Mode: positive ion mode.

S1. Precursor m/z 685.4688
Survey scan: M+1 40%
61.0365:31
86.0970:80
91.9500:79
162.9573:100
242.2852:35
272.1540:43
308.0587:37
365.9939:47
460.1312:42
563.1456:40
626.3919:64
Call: A weak lead: SM 30:1;O2, C35H71N2O6P, [M+K]+. This ion alone may not settle the call. Confidence 0.60. Retention 346 s. Collision energy 27.5.
Peaks:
- m/z 626.3919 C32H62KNO6P+ (loss of C3H9N)
- m/z 242.2852 C16H36N+
- m/z 162.9573 C2H5KO4P+
- m/z 86.0970 C5H12N+

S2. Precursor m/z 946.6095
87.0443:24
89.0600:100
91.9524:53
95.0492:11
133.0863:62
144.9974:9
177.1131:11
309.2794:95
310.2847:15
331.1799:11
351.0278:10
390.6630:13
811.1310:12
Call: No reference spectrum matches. Formula: undetermined. Fragments with one fitting formula: 89.0600 C4H9O2+, 87.0443 C4H7O2+. The spectrum may be mixed. Retention 344 s. Collision energy 27.5.

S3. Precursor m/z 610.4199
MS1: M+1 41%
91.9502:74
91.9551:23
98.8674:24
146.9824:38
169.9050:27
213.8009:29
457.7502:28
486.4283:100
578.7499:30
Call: Tentative composition C32H62NNaO6P+. This ion alone may not settle the call. Much of the strong signal is not assigned to this ion. Retention 348 s. Collision energy 27.5.

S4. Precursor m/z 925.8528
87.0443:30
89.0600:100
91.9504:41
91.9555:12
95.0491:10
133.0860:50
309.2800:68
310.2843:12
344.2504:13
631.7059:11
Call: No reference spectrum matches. Formula: undetermined. Fragments with one fitting formula: 89.0600 C4H9O2+, 87.0443 C4H7O2+. The spectrum may be mixed. Retention 360 s. Collision energy 27.5.

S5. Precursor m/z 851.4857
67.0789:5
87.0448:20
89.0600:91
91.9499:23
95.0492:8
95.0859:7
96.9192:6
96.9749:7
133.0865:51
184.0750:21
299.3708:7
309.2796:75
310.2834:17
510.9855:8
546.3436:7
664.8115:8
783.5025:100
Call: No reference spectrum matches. Formula: undetermined. Fragments with one fitting formula: 95.0859 C7H11+, 89.0600 C4H9O2+, 87.0448 C4H7O2+. Retention 346 s. Collision energy 27.5.

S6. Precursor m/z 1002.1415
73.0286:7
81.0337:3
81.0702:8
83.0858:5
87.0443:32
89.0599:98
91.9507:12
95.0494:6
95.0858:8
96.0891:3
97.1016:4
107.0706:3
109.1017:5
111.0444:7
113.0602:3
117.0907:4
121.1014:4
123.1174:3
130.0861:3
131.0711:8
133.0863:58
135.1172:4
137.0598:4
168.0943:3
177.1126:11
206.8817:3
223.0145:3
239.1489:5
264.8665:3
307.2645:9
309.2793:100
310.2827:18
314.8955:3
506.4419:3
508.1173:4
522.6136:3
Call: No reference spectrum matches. Formula: undetermined. Fragments with one fitting formula: 109.1017 C8H13+, 95.0858 C7H11+, 89.0599 C4H9O2+, 87.0443 C4H7O2+, 81.0702 C6H9+, 73.0286 C3H5O2+. The spectrum may be mixed. Retention 349 s. Collision energy 27.5.

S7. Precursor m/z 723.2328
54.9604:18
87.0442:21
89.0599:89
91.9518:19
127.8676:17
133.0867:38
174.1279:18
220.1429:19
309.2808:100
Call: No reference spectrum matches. Formula: undetermined. Fragments with one fitting formula: 89.0599 C4H9O2+, 87.0442 C4H7O2+. The spectrum may be mixed. Retention 369 s. Collision energy 27.5.

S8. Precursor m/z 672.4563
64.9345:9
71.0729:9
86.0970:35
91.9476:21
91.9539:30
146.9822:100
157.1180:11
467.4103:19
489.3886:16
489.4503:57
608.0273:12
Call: Probably PC 26:0, C34H68NO8P, as [M+Na]+. Confidence 0.80. The spectrum may be mixed. Retention 372 s. Collision energy 27.5.
Peaks:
- m/z 489.4503 C29H61O5+
- m/z 146.9822 C2H5NaO4P+
- m/z 86.0970 C5H12N+

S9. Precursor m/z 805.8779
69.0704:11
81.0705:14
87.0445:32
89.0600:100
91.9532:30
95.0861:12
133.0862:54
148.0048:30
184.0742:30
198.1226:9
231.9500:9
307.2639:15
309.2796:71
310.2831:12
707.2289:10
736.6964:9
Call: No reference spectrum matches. Formula: undetermined. Fragments with one fitting formula: 95.0861 C7H11+, 89.0600 C4H9O2+, 87.0445 C4H7O2+, 81.0705 C6H9+, 69.0704 C5H9+. The spectrum may be mixed. Retention 372 s. Collision energy 27.5.

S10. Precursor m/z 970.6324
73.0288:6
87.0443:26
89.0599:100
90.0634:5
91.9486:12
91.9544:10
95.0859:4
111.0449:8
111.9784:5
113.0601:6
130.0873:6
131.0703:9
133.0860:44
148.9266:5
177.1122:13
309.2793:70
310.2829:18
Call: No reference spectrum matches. Formula: undetermined. Fragments with one fitting formula: 89.0599 C4H9O2+, 87.0443 C4H7O2+, 73.0288 C3H5O2+. The spectrum may be mixed. Retention 341 s. Collision energy 27.5.

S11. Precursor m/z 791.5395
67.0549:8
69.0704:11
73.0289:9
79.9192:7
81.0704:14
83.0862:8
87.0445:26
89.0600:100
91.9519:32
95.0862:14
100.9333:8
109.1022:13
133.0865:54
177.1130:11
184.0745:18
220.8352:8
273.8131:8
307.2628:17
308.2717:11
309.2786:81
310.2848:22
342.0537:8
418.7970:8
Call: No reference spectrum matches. Formula: undetermined. Fragments with one fitting formula: 109.1022 C8H13+, 95.0862 C7H11+, 89.0600 C4H9O2+, 87.0445 C4H7O2+, 83.0862 C6H11+, 81.0704 C6H9+, 73.0289 C3H5O2+, 69.0704 C5H9+, 67.0549 C5H7+. The spectrum may be mixed. Retention 374 s. Collision energy 27.5.

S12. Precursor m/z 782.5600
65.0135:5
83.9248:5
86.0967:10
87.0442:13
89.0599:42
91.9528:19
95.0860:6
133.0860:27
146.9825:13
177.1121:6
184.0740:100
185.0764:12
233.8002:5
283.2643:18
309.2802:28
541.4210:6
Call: A weak lead: PC 36:5, C44H78NO8P, [M+H]+. The selected precursor is its M+2 isotope peak. Confidence 0.57. The spectrum may be mixed. Retention 368 s. Collision energy 27.5.

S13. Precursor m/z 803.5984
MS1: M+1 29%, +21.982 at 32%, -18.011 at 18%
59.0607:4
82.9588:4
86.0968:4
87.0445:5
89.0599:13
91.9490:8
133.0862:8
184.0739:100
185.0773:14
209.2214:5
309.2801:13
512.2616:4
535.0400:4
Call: Probably PC 36:2;O, C44H84NO9P, as [M+H]+. The selected precursor is its M+1 isotope peak. Confidence 0.75. Retention 364 s. Collision energy 27.5.

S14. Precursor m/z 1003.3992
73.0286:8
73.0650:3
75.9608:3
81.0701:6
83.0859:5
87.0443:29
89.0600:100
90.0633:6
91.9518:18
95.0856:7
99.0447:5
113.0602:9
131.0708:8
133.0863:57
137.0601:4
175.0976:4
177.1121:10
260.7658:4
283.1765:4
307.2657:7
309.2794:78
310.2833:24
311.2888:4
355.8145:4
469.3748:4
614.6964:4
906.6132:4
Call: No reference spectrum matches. Formula: undetermined. Fragments with one fitting formula: 95.0856 C7H11+, 89.0600 C4H9O2+, 87.0443 C4H7O2+, 83.0859 C6H11+, 81.0701 C6H9+, 73.0286 C3H5O2+. The spectrum may be mixed. Retention 341 s. Collision energy 27.5.

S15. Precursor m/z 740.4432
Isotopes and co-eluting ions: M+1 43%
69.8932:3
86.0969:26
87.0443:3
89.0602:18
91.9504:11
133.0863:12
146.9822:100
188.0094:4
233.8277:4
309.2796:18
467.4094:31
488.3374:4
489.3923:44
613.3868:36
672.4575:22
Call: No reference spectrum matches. Formula: undetermined. Fragments with one fitting formula: 89.0602 C4H9O2+, 86.0969 C5H12N+. Retention 348 s. Collision energy 27.5.

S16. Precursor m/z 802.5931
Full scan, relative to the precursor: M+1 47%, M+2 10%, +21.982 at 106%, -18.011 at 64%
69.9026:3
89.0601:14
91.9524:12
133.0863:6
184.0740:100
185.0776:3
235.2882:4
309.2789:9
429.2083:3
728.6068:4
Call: Probably PC 36:2;O, C44H84NO9P, as [M+H]+. Confidence 0.84. Retention 374 s. Collision energy 27.5.
Peaks:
- m/z 309.2789 C20H37O2+
- m/z 184.0740 C5H15NO4P+

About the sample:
Species: Mus musculus
Mass spectrometer: Thermo Q Exactive Orbitrap
Study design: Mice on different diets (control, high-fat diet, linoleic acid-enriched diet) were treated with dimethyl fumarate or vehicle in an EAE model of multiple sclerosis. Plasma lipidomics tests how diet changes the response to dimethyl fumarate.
Material: blood plasma
Treatment: vehicle
Medium: linoleic acid-enriched diet
Sample: chromatography: Reversed phase; Thermo Acclaim C30 (150 x 2.1mm,3um); diet: LA
Project: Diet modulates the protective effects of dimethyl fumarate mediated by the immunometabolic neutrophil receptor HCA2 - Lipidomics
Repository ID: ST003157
